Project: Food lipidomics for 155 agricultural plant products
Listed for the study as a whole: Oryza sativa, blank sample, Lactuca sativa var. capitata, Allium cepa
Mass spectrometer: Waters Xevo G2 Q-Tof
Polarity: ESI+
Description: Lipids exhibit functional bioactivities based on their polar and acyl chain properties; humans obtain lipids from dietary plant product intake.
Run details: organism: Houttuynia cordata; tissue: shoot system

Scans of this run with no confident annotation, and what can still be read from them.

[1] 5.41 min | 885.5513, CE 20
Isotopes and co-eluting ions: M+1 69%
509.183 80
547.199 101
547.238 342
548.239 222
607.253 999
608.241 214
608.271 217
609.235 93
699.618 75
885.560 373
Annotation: Likely formula C55H72N4O6 ([M+H]+, ion C55H73N4O6+). A better scan would help confirm this. (p = 0.84).
Candidates for C55H72N4O6 [M+H]+, with the chance of each: 0.30 C=CC1=C(C)C2=NC1=CC1=NC(=C(CC)C1=CO)C=c1[nH]c3c(c1C)C(=O)C(C(=O)OC)C=3C1=NC(=C2)C(C)C1CCC(=O)OCC=C(C)CCCC(C)CCCC(C)CCCC(C)C; 0.06 C=CC1=C(C)C2=NC1=CC1=NC(=CC3=NC4=C(C5=NC(=C2)C(C)C5CCC(=O)OCC=C(C)CCCC(C)CCCC(C)CCCC(C)C)C(O)(C(=O)OC)C(=O)C4=C3C)C(CC)=C1C; 0.03 C=CC1=C2C=C3N=C(C=c4[nH]c5c(c4C)C(=O)C(C(=O)OC)C=5C4=NC(=CC(=N2)C1=CO)C(C)C4CCC(=O)OCC=C(C)CCCC(C)CCCC(C)CCCC(C)C)C(CC)=C3C; 0.61 something else
Peak formulas, by exact mass: 885.560 precursor; 608.271 C36H38N3O6+; 607.253 C35H35N4O6+; 548.239 C35H34NO5+; 547.238 C33H31N4O4+; 547.199 C32H27N4O5+; 509.183 C29H25N4O5+

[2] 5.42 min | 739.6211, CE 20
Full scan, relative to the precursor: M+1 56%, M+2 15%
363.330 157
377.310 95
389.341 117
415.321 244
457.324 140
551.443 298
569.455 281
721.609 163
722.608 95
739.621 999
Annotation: Precursor loses H2O to 721.609.

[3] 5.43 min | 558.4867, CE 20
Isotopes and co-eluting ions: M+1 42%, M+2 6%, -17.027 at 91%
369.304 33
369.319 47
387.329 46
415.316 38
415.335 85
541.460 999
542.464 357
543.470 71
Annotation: Ranked ion formulas (unconfirmed): C36H64NO3+, score 0.88. If C36H64NO3+: main product ions: 541.460 C36H61O3+, 387.329 C26H43O2+, 369.319 C26H41O+. Precursor loses NH3 to 541.460.

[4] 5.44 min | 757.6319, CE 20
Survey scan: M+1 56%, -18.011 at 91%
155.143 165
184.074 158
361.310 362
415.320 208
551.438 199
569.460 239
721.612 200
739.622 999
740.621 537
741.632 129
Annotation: Ranked ion formulas (unconfirmed): C43H85N2O8+, score 0.23. Precursor loses H2O to 739.622, 2 H2O to 721.612.

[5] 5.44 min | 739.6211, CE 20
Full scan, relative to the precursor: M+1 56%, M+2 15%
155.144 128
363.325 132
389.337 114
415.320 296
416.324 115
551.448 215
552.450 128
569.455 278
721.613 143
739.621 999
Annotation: Ranked ion formulas (unconfirmed): C43H83N2O7+, score 0.12. Precursor loses H2O to 721.613.

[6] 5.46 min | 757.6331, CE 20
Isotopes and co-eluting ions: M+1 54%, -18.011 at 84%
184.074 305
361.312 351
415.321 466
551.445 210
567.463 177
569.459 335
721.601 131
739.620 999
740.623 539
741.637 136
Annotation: Ranked ion formulas (unconfirmed): C43H85N2O8+, score 0.12. Precursor loses H2O to 739.620.

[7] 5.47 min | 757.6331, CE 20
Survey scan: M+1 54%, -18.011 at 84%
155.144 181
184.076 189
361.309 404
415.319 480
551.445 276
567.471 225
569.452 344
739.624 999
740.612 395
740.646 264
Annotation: Precursor loses NH3 to 740.612, H2O to 739.624.

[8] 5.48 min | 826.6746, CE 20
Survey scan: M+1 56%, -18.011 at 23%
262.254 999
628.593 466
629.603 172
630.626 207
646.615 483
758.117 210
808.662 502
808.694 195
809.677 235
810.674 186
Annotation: Tentatively the lipid HexCer 42:2;O3 (C48H91NO9, [M+H]+). (p = 0.64).
Peak formulas, by exact mass: 808.662 C48H90NO8+; 646.615 C42H80NO3+; 630.626 C42H80NO2+; 262.254 C18H32N+

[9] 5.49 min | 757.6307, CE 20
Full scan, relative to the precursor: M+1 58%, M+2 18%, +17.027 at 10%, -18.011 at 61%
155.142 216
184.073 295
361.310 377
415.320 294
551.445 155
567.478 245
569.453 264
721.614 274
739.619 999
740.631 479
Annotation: Ranked ion formulas (unconfirmed): C43H85N2O8+, score 0.26. Precursor loses H2O to 739.619, 2 H2O to 721.614.

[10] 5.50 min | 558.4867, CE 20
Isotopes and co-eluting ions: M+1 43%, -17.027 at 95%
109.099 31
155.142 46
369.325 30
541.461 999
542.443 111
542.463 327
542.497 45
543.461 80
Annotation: Ranked ion formulas (unconfirmed): C36H64NO3+, score 0.87. If C36H64NO3+: fragment formulas: 541.461 C36H61O3+, 155.142 C10H19O+. Precursor loses NH3 to 541.461.

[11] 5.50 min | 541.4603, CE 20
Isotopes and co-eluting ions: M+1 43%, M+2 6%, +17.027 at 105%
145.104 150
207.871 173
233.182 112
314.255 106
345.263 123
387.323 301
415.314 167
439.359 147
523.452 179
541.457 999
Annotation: Precursor loses H2O to 523.452.

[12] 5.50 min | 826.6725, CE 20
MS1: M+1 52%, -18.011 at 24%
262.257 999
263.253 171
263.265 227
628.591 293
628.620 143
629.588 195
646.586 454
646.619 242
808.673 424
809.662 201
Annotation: Tentative composition C48H92NO9+. Class: Sphingolipids. (p = 0.74).
Peak formulas, by exact mass: 808.673 C48H90NO8+; 646.619 C42H80NO3+; 646.586 C45H76NO+; 629.588 C42H77O3+; 628.620 C39H82NO4+; 628.591 C38H78NO5+

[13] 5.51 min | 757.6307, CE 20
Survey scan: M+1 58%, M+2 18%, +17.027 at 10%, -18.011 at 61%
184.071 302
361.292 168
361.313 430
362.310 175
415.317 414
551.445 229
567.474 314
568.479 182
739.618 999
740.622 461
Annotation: Ranked ion formulas (unconfirmed): C43H85N2O8+, score 0.17. Precursor loses H2O to 739.618.

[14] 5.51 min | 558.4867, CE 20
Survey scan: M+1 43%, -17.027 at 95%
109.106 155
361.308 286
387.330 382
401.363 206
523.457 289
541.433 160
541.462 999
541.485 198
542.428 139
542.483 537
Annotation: Tentative composition C36H64NO3+. (p = 0.53).
Candidates for C36H60O3 [M+NH4]+, with the chance of each: 0.19 1,3,5-tridecanoylbenzene, CCCCCCCCCC(=O)c1cc(C(=O)CCCCCCCCC)cc(C(=O)CCCCCCCCC)c1; 0.81 something else
Peak formulas, by exact mass: 541.462 C36H61O3+; 523.457 C36H59O2+; 387.330 C26H43O2+; 361.308 C24H41O2+

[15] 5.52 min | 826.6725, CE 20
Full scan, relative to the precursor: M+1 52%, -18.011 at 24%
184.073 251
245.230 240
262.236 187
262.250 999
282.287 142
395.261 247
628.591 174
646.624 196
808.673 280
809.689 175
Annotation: Likely the lipid HexCer 42:2;O3 (C48H91NO9, [M+H]+). (p = 0.74).
Peak formulas, by exact mass: 808.673 C48H90NO8+; 646.624 C46H80N+; 628.591 C38H78NO5+; 262.250 C18H32N+; 262.236 C14H32NO3+

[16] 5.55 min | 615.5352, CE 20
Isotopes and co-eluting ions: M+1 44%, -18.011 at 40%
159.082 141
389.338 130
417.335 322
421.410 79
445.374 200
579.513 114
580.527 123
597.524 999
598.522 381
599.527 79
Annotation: Ranked ion formulas (unconfirmed): C35H71N2O6+, score 0.17. Precursor loses H2O to 597.524, 2 H2O to 579.513.

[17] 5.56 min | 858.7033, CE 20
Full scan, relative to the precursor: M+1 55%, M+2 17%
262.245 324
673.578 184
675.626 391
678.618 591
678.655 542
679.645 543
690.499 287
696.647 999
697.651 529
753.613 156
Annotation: Likely formula C49H95NO10 ([M+H]+, ion C49H96NO10+). Class: Sphingolipids. A better scan would help confirm this. (p = 0.92).
Peak formulas, by exact mass: 697.651 C47H85O3+; 696.647 C43H86NO5+; 679.645 C47H83O2+; 678.655 C47H84NO+; 678.618 C46H80NO2+; 675.626 C44H83O4+

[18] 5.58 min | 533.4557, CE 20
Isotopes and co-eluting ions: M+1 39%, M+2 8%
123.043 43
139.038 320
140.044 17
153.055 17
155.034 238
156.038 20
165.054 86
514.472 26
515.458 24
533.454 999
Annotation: Tentative composition C34H61O4+. (p = 0.89).
Peak formulas, by exact mass: 533.454 precursor; 165.054 C9H9O3+; 155.034 C7H7O4+; 153.055 C8H9O3+; 139.038 C7H7O3+; 123.043 C7H7O2+

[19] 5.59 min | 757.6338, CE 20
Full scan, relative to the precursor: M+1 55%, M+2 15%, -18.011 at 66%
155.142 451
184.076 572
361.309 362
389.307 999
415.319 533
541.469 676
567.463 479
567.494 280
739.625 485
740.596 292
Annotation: Ranked ion formulas (unconfirmed): C43H85N2O8+, score 0.08. Precursor loses H2O to 739.625.

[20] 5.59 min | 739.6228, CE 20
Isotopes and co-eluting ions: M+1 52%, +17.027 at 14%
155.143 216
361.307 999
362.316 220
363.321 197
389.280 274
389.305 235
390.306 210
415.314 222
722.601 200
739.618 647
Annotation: Ranked ion formulas (unconfirmed): C43H83N2O7+, score 0.09. Precursor loses NH3 to 722.601.

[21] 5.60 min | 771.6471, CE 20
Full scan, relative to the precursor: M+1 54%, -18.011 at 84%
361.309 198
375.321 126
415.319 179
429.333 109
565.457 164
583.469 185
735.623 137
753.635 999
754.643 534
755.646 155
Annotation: Precursor loses H2O to 753.635, 2 H2O to 735.623.

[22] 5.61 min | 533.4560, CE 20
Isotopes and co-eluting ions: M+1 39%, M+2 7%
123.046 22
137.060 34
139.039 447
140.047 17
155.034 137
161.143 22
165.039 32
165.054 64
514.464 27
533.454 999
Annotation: Tentative composition C34H61O4+. A better scan would help confirm this. (p = 0.87).
Peak formulas, by exact mass: 533.454 precursor; 165.054 C9H9O3+; 155.034 C7H7O4+; 139.039 C7H7O3+; 137.060 C8H9O2+; 123.046 C7H7O2+

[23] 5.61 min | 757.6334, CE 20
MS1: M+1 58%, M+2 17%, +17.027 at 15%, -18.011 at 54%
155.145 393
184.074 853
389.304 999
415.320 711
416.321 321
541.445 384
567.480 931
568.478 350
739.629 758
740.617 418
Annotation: Precursor loses H2O to 739.629.

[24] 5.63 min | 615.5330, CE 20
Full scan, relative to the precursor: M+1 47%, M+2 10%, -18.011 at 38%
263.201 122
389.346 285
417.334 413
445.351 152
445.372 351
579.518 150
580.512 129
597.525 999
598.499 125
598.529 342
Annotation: Tentative composition C40H71O4+. (p = 0.53).
Peak formulas, by exact mass: 597.525 C40H69O3+; 579.518 C40H67O2+; 445.372 C29H49O3+; 417.334 C27H45O3+; 389.346 C26H45O2+; 263.201 C17H27O2+

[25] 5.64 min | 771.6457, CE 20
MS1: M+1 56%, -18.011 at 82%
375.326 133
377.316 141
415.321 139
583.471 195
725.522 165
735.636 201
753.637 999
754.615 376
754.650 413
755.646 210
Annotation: Precursor loses NH3 to 754.615, H2O to 753.637.

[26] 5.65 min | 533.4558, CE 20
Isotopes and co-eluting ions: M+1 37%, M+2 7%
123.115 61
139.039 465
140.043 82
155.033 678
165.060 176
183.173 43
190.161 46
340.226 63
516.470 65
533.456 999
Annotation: Tentative composition C34H61O4+. A better scan would help confirm this. (p = 0.87).
Peak formulas, by exact mass: 533.456 precursor; 183.173 C12H23O+; 155.033 C7H7O4+; 139.039 C7H7O3+; 123.115 C9H15+

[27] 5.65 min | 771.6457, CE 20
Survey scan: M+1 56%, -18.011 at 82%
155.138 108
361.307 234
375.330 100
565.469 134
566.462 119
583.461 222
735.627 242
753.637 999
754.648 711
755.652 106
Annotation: Precursor loses H2O to 753.637, 2 H2O to 735.627.

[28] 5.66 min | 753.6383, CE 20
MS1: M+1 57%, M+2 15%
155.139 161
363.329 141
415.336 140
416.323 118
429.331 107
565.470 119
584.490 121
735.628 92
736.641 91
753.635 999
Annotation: Precursor loses H2O to 735.628.

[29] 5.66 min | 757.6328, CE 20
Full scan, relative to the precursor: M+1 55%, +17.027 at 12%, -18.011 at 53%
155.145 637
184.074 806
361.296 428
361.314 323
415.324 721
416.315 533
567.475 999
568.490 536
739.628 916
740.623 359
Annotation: Precursor loses H2O to 739.628. Low-mass fragments fit 155.145 C10H19O+.

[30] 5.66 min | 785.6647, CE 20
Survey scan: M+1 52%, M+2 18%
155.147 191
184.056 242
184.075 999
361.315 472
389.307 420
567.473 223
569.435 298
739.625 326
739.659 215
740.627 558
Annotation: Precursor loses CH2O2 to 739.659, C2H6O to 739.625.
